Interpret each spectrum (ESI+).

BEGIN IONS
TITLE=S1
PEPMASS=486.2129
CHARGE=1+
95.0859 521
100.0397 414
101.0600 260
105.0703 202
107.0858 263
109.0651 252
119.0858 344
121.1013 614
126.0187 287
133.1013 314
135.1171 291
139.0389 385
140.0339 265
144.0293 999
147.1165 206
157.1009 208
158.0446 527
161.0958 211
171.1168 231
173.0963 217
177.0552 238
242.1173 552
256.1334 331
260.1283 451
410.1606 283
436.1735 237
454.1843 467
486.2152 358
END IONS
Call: Tentative composition C26H32NO8+. Another ion of the same compound would help confirm this. It comes off at 6.4 min.
Peak formulas, by exact mass: 486.2152 precursor; 454.1843 C25H28NO7+; 436.1735 C25H26NO6+; 410.1606 C23H24NO6+; 260.1283 C15H18NO3+; 256.1334 C16H18NO2+; 242.1173 C15H16NO2+; 177.0552 C10H9O3+; 173.0963 C12H13O+; 171.1168 C13H15+; 161.0958 C11H13O+; 158.0446 C6H8NO4+; 157.1009 C12H13+; 147.1165 C11H15+; 144.0293 C5H6NO4+; 140.0339 C6H6NO3+; 139.0389 C7H7O3+; 135.1171 C10H15+; 133.1013 C10H13+; 126.0187 C5H4NO3+; 121.1013 C9H13+; 119.0858 C9H11+; 109.0651 C7H9O+; 107.0858 C8H11+; 105.0703 C8H9+; 101.0600 C5H9O2+; 100.0397 C4H6NO2+; 95.0859 C7H11+

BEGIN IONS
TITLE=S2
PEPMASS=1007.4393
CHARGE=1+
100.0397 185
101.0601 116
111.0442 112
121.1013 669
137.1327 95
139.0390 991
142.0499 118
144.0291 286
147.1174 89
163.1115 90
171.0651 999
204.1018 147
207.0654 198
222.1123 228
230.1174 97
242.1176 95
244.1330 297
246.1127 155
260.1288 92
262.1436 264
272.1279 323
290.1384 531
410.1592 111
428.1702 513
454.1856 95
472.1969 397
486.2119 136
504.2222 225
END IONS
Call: Tentative composition C52H67N2O18+. Another ion of the same compound would help confirm this. It comes off at 6.4 min.
Peak formulas, by exact mass: 504.2222 C26H34NO9+; 486.2119 C26H32NO8+; 472.1969 C25H30NO8+; 454.1856 C25H28NO7+; 428.1702 C23H26NO7+; 410.1592 C23H24NO6+; 290.1384 C16H20NO4+; 272.1279 C16H18NO3+; 262.1436 C15H20NO3+; 260.1288 C15H18NO3+; 246.1127 C14H16NO3+; 244.1330 C15H18NO2+; 242.1176 C15H16NO2+; 230.1174 C14H16NO2+; 222.1123 C12H16NO3+; 207.0654 C11H11O4+; 204.1018 C12H14NO2+; 171.0651 C8H11O4+; 163.1115 C11H15O+; 147.1174 C11H15+; 144.0291 C5H6NO4+; 142.0499 C6H8NO3+; 139.0390 C7H7O3+; 137.1327 C10H17+; 121.1013 C9H13+; 111.0442 C6H7O2+; 101.0601 C5H9O2+; 100.0397 C4H6NO2+

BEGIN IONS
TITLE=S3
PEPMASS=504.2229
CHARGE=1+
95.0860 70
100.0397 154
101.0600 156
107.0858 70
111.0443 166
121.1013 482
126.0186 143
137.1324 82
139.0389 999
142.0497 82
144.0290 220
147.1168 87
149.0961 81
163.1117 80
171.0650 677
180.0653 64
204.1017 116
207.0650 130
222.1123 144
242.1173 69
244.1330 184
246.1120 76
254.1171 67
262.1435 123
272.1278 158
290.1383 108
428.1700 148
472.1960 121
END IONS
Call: C26H34NO9+; most likely C26H33NO9 as [M+H]+. No structure assigned. It comes off at 6.5 min.
Ranked candidates for C26H33NO9 [M+H]+: 0.17 Antibiotic BU-2313 B, COC(=O)C1C(C)OC2(C)CC(=O)C3OC12OC(C(C)C=C(C)C=CC(O)=C1C(=O)CNC1=O)C3C; 0.15 COC(=O)C1C(C)OC2C(C)C(=O)C3OC21OC(C(C)C=C(C)C=CC(O)=C1C(=O)CNC1=O)C3C; 0.05 COC(=O)C(C)C1OC12CC(=O)C1OC2(C)OC(C(C)C=C(C)C=CC(=O)C2=C(O)NCC2=O)C1C; 0.63 other
Peak formulas, by exact mass: 472.1960 C25H30NO8+; 428.1700 C23H26NO7+; 290.1383 C16H20NO4+; 272.1278 C16H18NO3+; 262.1435 C15H20NO3+; 254.1171 C16H16NO2+; 246.1120 C14H16NO3+; 244.1330 C15H18NO2+; 242.1173 C15H16NO2+; 222.1123 C12H16NO3+; 207.0650 C11H11O4+; 204.1017 C12H14NO2+; 180.0653 C9H10NO3+; 171.0650 C8H11O4+; 163.1117 C11H15O+; 149.0961 C10H13O+; 147.1168 C11H15+; 144.0290 C5H6NO4+; 142.0497 C6H8NO3+; 139.0389 C7H7O3+; 137.1324 C10H17+; 126.0186 C5H4NO3+; 121.1013 C9H13+; 111.0443 C6H7O2+; 107.0858 C8H11+; 101.0600 C5H9O2+; 100.0397 C4H6NO2+; 95.0860 C7H11+

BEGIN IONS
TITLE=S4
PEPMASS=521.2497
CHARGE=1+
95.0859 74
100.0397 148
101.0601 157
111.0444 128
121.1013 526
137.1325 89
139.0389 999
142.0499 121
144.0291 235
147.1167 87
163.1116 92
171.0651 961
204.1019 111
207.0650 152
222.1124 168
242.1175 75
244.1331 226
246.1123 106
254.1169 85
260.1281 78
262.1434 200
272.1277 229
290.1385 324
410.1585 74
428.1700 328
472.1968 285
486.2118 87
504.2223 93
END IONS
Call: Tentatively Antibiotic BU-2313 B, COC(=O)C1C(C)OC2(C)CC(=O)C3OC12OC(C(C)C=C(C)C=CC(O)=C1C(=O)CNC1=O)C3C or a related isomer (C26H33NO9, [M+NH4]+). It comes off at 6.5 min.
Ranked candidates for C26H33NO9 [M+NH4]+: 0.32 Antibiotic BU-2313 B, COC(=O)C1C(C)OC2(C)CC(=O)C3OC12OC(C(C)C=C(C)C=CC(O)=C1C(=O)CNC1=O)C3C; 0.13 COC(=O)C1C(C)OC2C(C)C(=O)C3OC21OC(C(C)C=C(C)C=CC(O)=C1C(=O)CNC1=O)C3C; 0.03 COC(=O)C(C)C1OC12CC(=O)C1OC2(C)OC(C(C)C=C(C)C=CC(=O)C2=C(O)NCC2=O)C1C; 0.52 other
Peak formulas, by exact mass: 504.2223 C26H34NO9+; 486.2118 C26H32NO8+; 472.1968 C25H30NO8+; 428.1700 C23H26NO7+; 410.1585 C23H24NO6+; 290.1385 C16H20NO4+; 272.1277 C16H18NO3+; 262.1434 C15H20NO3+; 260.1281 C15H18NO3+; 254.1169 C16H16NO2+; 246.1123 C14H16NO3+; 244.1331 C15H18NO2+; 242.1175 C15H16NO2+; 222.1124 C12H16NO3+; 207.0650 C11H11O4+; 204.1019 C12H14NO2+; 171.0651 C8H11O4+; 163.1116 C11H15O+; 147.1167 C11H15+; 144.0291 C5H6NO4+; 142.0499 C6H8NO3+; 139.0389 C7H7O3+; 137.1325 C10H17+; 121.1013 C9H13+; 111.0444 C6H7O2+; 101.0601 C5H9O2+; 100.0397 C4H6NO2+; 95.0859 C7H11+

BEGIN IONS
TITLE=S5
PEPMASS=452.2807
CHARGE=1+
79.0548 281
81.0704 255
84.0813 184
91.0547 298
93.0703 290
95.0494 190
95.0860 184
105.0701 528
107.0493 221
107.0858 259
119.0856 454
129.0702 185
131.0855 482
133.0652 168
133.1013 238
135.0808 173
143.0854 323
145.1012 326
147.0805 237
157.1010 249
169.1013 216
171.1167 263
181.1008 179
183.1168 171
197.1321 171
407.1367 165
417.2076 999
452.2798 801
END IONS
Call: C28H38NO4+; most likely C28H37NO4 as [M+H]+. No structure assigned. It comes off at 6.5 min.
Peak formulas, by exact mass: 452.2798 precursor; 197.1321 C15H17+; 183.1168 C14H15+; 181.1008 C14H13+; 171.1167 C13H15+; 169.1013 C13H13+; 157.1010 C12H13+; 147.0805 C10H11O+; 145.1012 C11H13+; 143.0854 C11H11+; 135.0808 C9H11O+; 133.1013 C10H13+; 133.0652 C9H9O+; 131.0855 C10H11+; 129.0702 C10H9+; 119.0856 C9H11+; 107.0858 C8H11+; 107.0493 C7H7O+; 105.0701 C8H9+; 95.0860 C7H11+; 95.0494 C6H7O+; 93.0703 C7H9+; 91.0547 C7H7+; 84.0813 C5H10N+; 81.0704 C6H9+; 79.0548 C6H7+

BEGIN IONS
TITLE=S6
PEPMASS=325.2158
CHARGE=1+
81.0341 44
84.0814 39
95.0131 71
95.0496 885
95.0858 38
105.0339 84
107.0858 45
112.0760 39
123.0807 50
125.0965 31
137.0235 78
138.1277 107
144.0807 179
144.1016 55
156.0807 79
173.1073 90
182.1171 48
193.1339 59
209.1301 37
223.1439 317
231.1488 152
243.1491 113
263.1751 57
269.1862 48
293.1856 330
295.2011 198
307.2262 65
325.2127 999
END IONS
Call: Low-mass fragments fit 138.1277 C9H16N+, 107.0858 C8H11+, 95.0496 C6H7O+, 95.0131 C5H3O2+. It comes off at 6.5 min.

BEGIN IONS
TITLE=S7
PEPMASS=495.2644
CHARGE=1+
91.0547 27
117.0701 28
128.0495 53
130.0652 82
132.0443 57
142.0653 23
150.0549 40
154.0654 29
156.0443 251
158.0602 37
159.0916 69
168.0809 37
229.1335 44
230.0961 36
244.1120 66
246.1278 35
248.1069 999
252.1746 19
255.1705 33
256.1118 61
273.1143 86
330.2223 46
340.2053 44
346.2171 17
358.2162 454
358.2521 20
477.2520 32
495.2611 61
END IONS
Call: C32H35N2O3+; most likely C32H34N2O3 as [M+H]+. No structure assigned. It comes off at 6.6 min.
Peak formulas, by exact mass: 495.2611 precursor; 358.2162 C25H28NO+; 340.2053 C25H26N+; 330.2223 C24H28N+; 256.1118 C19H14N+; 248.1069 C17H14NO+; 244.1120 C18H14N+; 229.1335 C14H17N2O+; 159.0916 C10H11N2+; 156.0443 C10H6NO+; 132.0443 C8H6NO+; 130.0652 C9H8N+; 128.0495 C9H6N+

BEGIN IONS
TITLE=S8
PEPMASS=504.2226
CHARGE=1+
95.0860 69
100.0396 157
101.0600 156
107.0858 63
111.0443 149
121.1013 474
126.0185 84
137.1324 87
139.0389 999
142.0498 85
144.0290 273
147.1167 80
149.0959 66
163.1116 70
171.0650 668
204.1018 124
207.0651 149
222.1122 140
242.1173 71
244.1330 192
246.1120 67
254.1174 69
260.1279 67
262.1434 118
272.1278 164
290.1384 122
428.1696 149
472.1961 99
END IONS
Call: C26H34NO9+; most likely C26H33NO9 as [M+H]+. No structure assigned. It comes off at 6.6 min.
Ranked candidates for C26H33NO9 [M+H]+: 0.17 Antibiotic BU-2313 B, COC(=O)C1C(C)OC2(C)CC(=O)C3OC12OC(C(C)C=C(C)C=CC(O)=C1C(=O)CNC1=O)C3C; 0.15 COC(=O)C1C(C)OC2C(C)C(=O)C3OC21OC(C(C)C=C(C)C=CC(O)=C1C(=O)CNC1=O)C3C; 0.05 COC(=O)C(C)C1OC12CC(=O)C1OC2(C)OC(C(C)C=C(C)C=CC(=O)C2=C(O)NCC2=O)C1C; 0.63 other
Peak formulas, by exact mass: 472.1961 C25H30NO8+; 428.1696 C23H26NO7+; 290.1384 C16H20NO4+; 272.1278 C16H18NO3+; 262.1434 C15H20NO3+; 260.1279 C15H18NO3+; 254.1174 C16H16NO2+; 246.1120 C14H16NO3+; 244.1330 C15H18NO2+; 242.1173 C15H16NO2+; 222.1122 C12H16NO3+; 207.0651 C11H11O4+; 204.1018 C12H14NO2+; 171.0650 C8H11O4+; 163.1116 C11H15O+; 149.0959 C10H13O+; 147.1167 C11H15+; 144.0290 C5H6NO4+; 142.0498 C6H8NO3+; 139.0389 C7H7O3+; 137.1324 C10H17+; 126.0185 C5H4NO3+; 121.1013 C9H13+; 111.0443 C6H7O2+; 107.0858 C8H11+; 101.0600 C5H9O2+; 100.0396 C4H6NO2+; 95.0860 C7H11+

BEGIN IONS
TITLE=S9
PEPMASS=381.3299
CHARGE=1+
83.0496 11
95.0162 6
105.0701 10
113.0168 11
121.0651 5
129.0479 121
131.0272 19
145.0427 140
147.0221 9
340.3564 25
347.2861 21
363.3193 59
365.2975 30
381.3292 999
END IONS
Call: Neutral losses: H2O to 363.3193. Low-mass fragments fit 105.0701 C8H9+, 83.0496 C5H7O+. It comes off at 6.6 min.

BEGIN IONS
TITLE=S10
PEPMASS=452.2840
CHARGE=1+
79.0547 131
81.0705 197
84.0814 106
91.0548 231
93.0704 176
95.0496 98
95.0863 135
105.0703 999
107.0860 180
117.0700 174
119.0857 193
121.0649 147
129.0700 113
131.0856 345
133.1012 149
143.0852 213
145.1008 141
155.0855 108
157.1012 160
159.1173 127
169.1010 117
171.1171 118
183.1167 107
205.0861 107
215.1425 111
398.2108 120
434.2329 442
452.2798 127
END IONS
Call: Low-mass fragments fit 171.1171 C13H15+, 169.1010 C13H13+, 159.1173 C12H15+, 157.1012 C12H13+, 155.0855 C12H11+, 145.1008 C11H13+, 143.0852 C11H11+, 133.1012 C10H13+, 131.0856 C10H11+, 129.0700 C10H9+, 119.0857 C9H11+, 117.0700 C9H9+, 107.0860 C8H11+, 105.0703 C8H9+, 95.0863 C7H11+, 95.0496 C6H7O+, 93.0704 C7H9+, 91.0548 C7H7+, 84.0814 C5H10N+, 81.0705 C6H9+, 79.0547 C6H7+. Commonly read as 91.0548 (benzyl or tropylium), though other structures fit. It comes off at 6.6 min.

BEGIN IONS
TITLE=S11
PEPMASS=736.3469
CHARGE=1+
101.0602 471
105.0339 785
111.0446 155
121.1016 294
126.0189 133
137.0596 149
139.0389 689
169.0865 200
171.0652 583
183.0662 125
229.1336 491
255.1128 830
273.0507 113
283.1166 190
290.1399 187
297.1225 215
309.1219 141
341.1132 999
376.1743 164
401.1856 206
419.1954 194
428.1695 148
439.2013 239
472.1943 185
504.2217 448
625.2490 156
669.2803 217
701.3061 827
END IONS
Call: Low-mass fragments fit 126.0189 C5H4NO3+, 121.1016 C9H13+, 111.0446 C6H7O2+, 101.0602 C5H9O2+. It comes off at 6.6 min.

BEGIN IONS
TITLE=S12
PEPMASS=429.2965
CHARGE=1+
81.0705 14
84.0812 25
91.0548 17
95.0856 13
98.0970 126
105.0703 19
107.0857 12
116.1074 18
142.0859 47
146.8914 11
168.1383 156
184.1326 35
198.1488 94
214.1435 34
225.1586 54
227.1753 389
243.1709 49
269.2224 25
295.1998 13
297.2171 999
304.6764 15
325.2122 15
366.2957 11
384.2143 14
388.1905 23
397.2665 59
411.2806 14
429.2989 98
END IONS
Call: Tentative composition C22H41N2O6+. A better scan would help confirm this. It comes off at 6.6 min.
Peak formulas, by exact mass: 429.2989 precursor; 297.2171 C16H29N2O3+; 243.1709 C12H23N2O3+; 227.1753 C12H23N2O2+; 198.1488 C11H20NO2+; 168.1383 C10H18NO+; 142.0859 C7H12NO2+; 98.0970 C6H12N+

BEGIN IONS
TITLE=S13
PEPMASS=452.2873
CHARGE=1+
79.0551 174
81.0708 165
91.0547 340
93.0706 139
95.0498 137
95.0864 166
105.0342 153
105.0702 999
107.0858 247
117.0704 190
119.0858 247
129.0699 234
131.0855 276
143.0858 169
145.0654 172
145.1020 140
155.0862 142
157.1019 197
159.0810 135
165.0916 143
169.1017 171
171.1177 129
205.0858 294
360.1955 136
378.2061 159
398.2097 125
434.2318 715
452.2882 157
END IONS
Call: Low-mass fragments fit 171.1177 C13H15+, 169.1017 C13H13+, 157.1019 C12H13+, 155.0862 C12H11+, 145.1020 C11H13+, 143.0858 C11H11+, 131.0855 C10H11+, 129.0699 C10H9+, 119.0858 C9H11+, 117.0704 C9H9+, 107.0858 C8H11+, 105.0702 C8H9+, 95.0864 C7H11+, 95.0498 C6H7O+, 93.0706 C7H9+, 91.0547 C7H7+, 81.0708 C6H9+, 79.0551 C6H7+. Commonly read as 91.0547 (benzyl or tropylium), though other structures fit. It comes off at 6.6 min.

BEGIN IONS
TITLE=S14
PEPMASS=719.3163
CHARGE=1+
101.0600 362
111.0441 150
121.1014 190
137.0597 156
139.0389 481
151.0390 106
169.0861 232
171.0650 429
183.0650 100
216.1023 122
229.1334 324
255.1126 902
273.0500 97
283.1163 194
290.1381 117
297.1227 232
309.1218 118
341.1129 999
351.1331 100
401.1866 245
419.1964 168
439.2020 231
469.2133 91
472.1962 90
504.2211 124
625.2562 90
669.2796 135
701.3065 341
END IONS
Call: Neutral losses: H2O to 701.3065. Low-mass fragments fit 121.1014 C9H13+, 101.0600 C5H9O2+. Tentative formulas, best first: C39H47N2O11+ (100% of fragment height). It comes off at 6.6 min.

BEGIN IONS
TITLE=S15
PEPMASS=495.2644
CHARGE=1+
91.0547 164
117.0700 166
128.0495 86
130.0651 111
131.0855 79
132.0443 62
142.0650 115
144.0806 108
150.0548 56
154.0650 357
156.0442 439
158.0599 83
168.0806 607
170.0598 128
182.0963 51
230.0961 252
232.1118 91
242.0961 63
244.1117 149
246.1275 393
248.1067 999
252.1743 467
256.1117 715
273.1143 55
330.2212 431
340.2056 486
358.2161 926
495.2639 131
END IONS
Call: C32H35N2O3+; most likely C32H34N2O3 as [M+H]+. No structure assigned. It comes off at 6.7 min.
Peak formulas, by exact mass: 495.2639 precursor; 358.2161 C25H28NO+; 340.2056 C25H26N+; 330.2212 C24H28N+; 256.1117 C19H14N+; 252.1743 C18H22N+; 248.1067 C17H14NO+; 246.1275 C18H16N+; 244.1117 C18H14N+; 242.0961 C18H12N+; 232.1118 C17H14N+; 230.0961 C17H12N+; 182.0963 C13H12N+; 170.0598 C11H8NO+; 168.0806 C12H10N+; 158.0599 C10H8NO+; 156.0442 C10H6NO+; 154.0650 C11H8N+; 150.0548 C8H8NO2+; 144.0806 C10H10N+; 142.0650 C10H8N+; 132.0443 C8H6NO+; 131.0855 C10H11+; 130.0651 C9H8N+; 128.0495 C9H6N+; 117.0700 C9H9+; 91.0547 C7H7+

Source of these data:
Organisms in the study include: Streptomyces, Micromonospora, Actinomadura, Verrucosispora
Acquired on: Q Exactive
Extract: ethyl acetate
Time: 7 days
Strain: PTE-025
Medium: medium A1
Method: Q Exactive, C18, positive mode
Material: bacterial culture crude extract
Data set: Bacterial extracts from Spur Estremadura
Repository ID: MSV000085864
